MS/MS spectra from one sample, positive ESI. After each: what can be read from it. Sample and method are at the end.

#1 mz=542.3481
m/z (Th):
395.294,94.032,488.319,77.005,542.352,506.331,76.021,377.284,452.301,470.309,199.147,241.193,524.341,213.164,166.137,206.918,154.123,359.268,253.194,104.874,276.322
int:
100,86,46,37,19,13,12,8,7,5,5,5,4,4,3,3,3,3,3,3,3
Likely formula C29H51NO6S ([M+H]+, ion C29H52NO6S+). This scan alone may not settle the call. RT = 276 s.
Assigned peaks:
76.021 C2H6NS+
77.005 C2H5OS+
94.032 C2H8NOS+
199.147 C15H19+
377.284 C27H37O+
395.294 C27H39O2+
452.301 C25H42NO6+ loss of C4H10S
470.309 C29H44NO2S+ loss of H8O4
488.319 C29H46NO3S+ loss of 3 H2O
506.331 C29H48NO4S+ loss of 2 H2O
524.341 C29H50NO5S+ loss of H2O
542.352 precursor

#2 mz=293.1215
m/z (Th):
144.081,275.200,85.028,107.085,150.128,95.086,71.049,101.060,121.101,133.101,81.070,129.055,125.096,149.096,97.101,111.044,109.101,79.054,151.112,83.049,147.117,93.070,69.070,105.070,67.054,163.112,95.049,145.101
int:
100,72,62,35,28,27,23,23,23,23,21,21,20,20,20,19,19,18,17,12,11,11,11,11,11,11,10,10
Ion formula C12H21O8+; adduct and structure open. This scan alone may not settle the call. RT = 281 s.
Candidates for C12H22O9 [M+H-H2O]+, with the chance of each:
alpha-Rha-(1->2)-Rha, CC1OC(OC2C(O)OC(C)C(O)C2O)C(O)C(O)C1O, p=0.20
CC1OC(OC2C(C)OC(O)C(O)C2O)C(O)C(O)C1O, p=0.03
something else, p=0.77
Assigned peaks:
67.054 C5H7+
69.070 C5H9+
71.049 C4H7O+
79.054 C6H7+
81.070 C6H9+
83.049 C5H7O+
85.028 C4H5O2+
93.070 C7H9+
95.049 C6H7O+
95.086 C7H11+
97.101 C7H13+
101.060 C5H9O2+
105.070 C8H9+
107.085 C8H11+
109.101 C8H13+
111.044 C6H7O2+
121.101 C9H13+
125.096 C8H13O+
129.055 C6H9O3+
133.101 C10H13+
145.101 C11H13+
147.117 C11H15+
149.096 C10H13O+
151.112 C10H15O+
163.112 C11H15O+

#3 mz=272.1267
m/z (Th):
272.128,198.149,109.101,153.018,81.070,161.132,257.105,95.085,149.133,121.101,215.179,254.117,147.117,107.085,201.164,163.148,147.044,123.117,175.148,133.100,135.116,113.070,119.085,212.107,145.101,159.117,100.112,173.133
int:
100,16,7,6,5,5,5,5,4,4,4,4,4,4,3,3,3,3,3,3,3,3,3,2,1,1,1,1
Ion formula probably C16H18NO3+. RT = 282 s

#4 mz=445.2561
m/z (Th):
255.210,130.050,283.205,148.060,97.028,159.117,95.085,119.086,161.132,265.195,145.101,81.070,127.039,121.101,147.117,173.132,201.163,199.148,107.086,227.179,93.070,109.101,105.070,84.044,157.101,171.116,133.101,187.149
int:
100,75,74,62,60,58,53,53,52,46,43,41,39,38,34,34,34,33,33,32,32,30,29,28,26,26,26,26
Mass differences fit C6H10O5 to 283.205, C6H12O6 to 265.195. Low-mass fragments fit 173.132 C13H17+, 171.116 C13H15+, 161.132 C12H17+, 159.117 C12H15+, 157.101 C12H13+, 148.060 C5H10NO4+, 147.117 C11H15+, 145.101 C11H13+, 133.101 C10H13+, 130.050 C5H8NO3+, 127.039 C6H7O3+, 121.101 C9H13+, 119.086 C9H11+, 109.101 C8H13+, 107.086 C8H11+, 105.070 C8H9+, 97.028 C5H5O2+, 95.085 C7H11+, 93.070 C7H9+, 84.044 C4H6NO+, 81.070 C6H9+. RT = 300 s

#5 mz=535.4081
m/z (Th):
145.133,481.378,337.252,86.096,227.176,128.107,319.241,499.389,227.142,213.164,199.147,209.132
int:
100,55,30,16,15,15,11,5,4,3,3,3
Likely formula C31H54N2O5 ([M+H]+, ion C31H55N2O5+). Class: Steroids and steroid derivatives. RT = 310 s.
Candidates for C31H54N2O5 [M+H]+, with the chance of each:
N-acetyl-cadaverine-CA, CC(=O)NCCCCCNC(=O)CCC(C)C1CCC2C3C(O)CC4CC(O)CCC4(C)C3CC(O)C12C (in silico), p=0.10
something else, p=0.90
Assigned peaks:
86.096 C5H12N+
128.107 C7H14NO+
145.133 C7H17N2O+
227.176 C12H23N2O2+
481.378 C31H49N2O2+ loss of 3 H2O
499.389 C31H51N2O3+ loss of 2 H2O

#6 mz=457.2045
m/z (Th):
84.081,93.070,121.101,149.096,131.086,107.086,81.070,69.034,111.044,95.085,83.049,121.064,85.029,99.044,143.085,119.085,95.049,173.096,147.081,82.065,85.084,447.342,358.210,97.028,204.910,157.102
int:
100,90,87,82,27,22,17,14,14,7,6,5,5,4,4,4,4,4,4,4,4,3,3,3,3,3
Low-mass fragments fit 149.096 C10H13O+, 131.086 C10H11+, 121.101 C9H13+, 121.064 C8H9O+, 111.044 C6H7O2+, 107.086 C8H11+, 95.085 C7H11+, 93.070 C7H9+, 84.081 C5H10N+, 83.049 C5H7O+, 81.070 C6H9+, 69.034 C4H5O+. RT = 311 s

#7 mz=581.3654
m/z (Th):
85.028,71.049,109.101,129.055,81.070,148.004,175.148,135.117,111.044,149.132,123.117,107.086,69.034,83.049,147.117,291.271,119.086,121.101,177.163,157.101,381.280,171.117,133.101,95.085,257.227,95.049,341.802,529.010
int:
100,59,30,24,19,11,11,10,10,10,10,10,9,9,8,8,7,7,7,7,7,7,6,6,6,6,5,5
Ion formula probably C32H53O9+. RT = 322 s.
Assigned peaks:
69.034 C4H5O+
71.049 C4H7O+
81.070 C6H9+
83.049 C5H7O+
85.028 C4H5O2+
95.049 C6H7O+
95.085 C7H11+
107.086 C8H11+
109.101 C8H13+
111.044 C6H7O2+
119.086 C9H11+
121.101 C9H13+
123.117 C9H15+
129.055 C6H9O3+
133.101 C10H13+
135.117 C10H15+
147.117 C11H15+
149.132 C11H17+
157.101 C12H13+
171.117 C13H15+
175.148 C13H19+
177.163 C13H21+
257.227 C19H29+

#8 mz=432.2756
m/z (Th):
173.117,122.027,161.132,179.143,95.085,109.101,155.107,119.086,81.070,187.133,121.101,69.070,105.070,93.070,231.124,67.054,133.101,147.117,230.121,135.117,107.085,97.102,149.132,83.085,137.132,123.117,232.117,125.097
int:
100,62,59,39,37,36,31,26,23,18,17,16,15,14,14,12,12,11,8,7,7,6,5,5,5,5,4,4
Likely formula C22H41NO5S ([M+H]+, ion C22H42NO5S+). RT = 327 s.
Assigned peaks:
67.054 C5H7+
69.070 C5H9+
81.070 C6H9+
83.085 C6H11+
93.070 C7H9+
95.085 C7H11+
97.102 C7H13+
105.070 C8H9+
107.085 C8H11+
109.101 C8H13+
119.086 C9H11+
121.101 C9H13+
122.027 C3H8NO2S+
123.117 C9H15+
133.101 C10H13+
135.117 C10H15+
137.132 C10H17+
147.117 C11H15+
149.132 C11H17+
155.107 C9H15O2+
161.132 C12H17+
173.117 C9H17O3+
179.143 C12H19O+
187.133 C10H19O3+
230.121 C11H20NO2S+
232.117 C10H18NO5+

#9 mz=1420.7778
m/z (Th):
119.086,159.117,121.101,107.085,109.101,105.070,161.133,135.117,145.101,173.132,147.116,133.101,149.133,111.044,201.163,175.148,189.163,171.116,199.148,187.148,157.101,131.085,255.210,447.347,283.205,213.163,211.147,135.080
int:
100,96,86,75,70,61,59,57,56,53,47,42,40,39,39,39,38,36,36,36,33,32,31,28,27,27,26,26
Ion formula probably C70H118NO28+. RT = 329 s.
Assigned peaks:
105.070 C8H9+
107.085 C8H11+
109.101 C8H13+
111.044 C6H7O2+
119.086 C9H11+
121.101 C9H13+
131.085 C10H11+
133.101 C10H13+
135.080 C9H11O+
135.117 C10H15+
145.101 C11H13+
147.116 C11H15+
149.133 C11H17+
157.101 C12H13+
159.117 C12H15+
161.133 C12H17+
171.116 C13H15+
173.132 C13H17+
175.148 C13H19+
187.148 C14H19+
189.163 C14H21+
199.148 C15H19+
201.163 C15H21+
211.147 C16H19+
213.163 C16H21+
255.210 C19H27+
283.205 C20H27O+
447.347 C28H47O4+

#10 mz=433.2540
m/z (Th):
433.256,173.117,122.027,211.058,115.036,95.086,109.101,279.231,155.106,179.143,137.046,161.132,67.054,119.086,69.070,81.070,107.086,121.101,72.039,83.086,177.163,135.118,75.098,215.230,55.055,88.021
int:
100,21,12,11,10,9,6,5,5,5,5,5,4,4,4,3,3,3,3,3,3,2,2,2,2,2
Low-mass fragments fit 173.117 C9H17O3+, 161.132 C12H17+, 155.106 C9H15O2+, 137.046 C5H5N4O+, 121.101 C9H13+, 119.086 C9H11+, 109.101 C8H13+, 107.086 C8H11+, 95.086 C7H11+, 83.086 C6H11+, 81.070 C6H9+, 69.070 C5H9+, 67.054 C5H7+, 55.055 C4H7+. RT = 330 s

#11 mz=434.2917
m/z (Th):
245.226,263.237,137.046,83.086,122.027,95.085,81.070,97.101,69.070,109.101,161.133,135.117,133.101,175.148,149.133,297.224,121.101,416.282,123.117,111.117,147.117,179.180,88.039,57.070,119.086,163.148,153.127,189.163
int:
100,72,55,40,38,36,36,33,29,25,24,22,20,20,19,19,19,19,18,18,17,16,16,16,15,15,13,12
Mass differences fit H2O to 416.282. Low-mass fragments fit 163.148 C12H19+, 153.127 C10H17O+, 149.133 C11H17+, 147.117 C11H15+, 137.046 C5H5N4O+, 135.117 C10H15+, 133.101 C10H13+, 123.117 C9H15+, 121.101 C9H13+, 119.086 C9H11+, 111.117 C8H15+, 109.101 C8H13+, 97.101 C7H13+, 95.085 C7H11+, 88.039 C3H6NO2+, 83.086 C6H11+, 81.070 C6H9+, 69.070 C5H9+, 57.070 C4H9+. RT = 354 s

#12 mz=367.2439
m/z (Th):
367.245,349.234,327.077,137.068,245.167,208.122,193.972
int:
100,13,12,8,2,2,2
Tentatively bempedoic acid, CC(C)(CCCCCC(O)CCCCCC(C)(C)C(=O)O)C(=O)O or a related isomer (C19H36O5, [M+Na]+). RT = 386 s

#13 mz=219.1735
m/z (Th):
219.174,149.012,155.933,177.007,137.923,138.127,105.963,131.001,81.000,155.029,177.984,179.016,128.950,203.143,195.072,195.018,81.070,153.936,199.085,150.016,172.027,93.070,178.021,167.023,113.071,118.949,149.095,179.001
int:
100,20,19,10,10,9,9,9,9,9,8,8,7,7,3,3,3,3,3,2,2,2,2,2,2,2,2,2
Ion formula C15H23O+; adduct and structure open. This scan alone may not settle the call. RT = 387 s

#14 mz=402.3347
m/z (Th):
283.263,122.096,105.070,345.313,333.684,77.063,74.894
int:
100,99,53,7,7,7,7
Ion formula probably C26H44NO2+. RT = 469 s.
Candidates, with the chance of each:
CCCC=CC=CC(=O)OC1CC2C(CCCCC(O)CCC)CCCC2NC1C as [M+H-H2O]+, p=0.17
C=CC(=O)OCC[N+](C)(C)Cc1ccc(CCCCCCCCCCCC)cc1 as [M]+, p=0.10
something else, p=0.73
Assigned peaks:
105.070 C8H9+
122.096 C8H12N+
283.263 C18H35O2+

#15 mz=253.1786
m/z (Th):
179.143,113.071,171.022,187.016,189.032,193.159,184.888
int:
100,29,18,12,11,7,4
Ion formula probably C15H25O3+. RT = 485 s.
Assigned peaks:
179.143 C12H19O+ loss of C3H6O2
193.159 C13H21O+ loss of C2H4O2

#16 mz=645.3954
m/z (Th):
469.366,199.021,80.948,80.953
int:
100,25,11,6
Ion formula probably C35H58NaO9+. RT = 489 s.
Assigned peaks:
199.021 C6H8NaO6+

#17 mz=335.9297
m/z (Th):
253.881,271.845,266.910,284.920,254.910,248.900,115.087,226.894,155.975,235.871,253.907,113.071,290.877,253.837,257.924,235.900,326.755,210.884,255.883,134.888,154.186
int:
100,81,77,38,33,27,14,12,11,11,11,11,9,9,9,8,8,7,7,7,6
Reads as inorganic or metal-containing ion. RT = 763 s

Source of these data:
Organism: Ursus thibetanus
MS platform: Q Exactive
Study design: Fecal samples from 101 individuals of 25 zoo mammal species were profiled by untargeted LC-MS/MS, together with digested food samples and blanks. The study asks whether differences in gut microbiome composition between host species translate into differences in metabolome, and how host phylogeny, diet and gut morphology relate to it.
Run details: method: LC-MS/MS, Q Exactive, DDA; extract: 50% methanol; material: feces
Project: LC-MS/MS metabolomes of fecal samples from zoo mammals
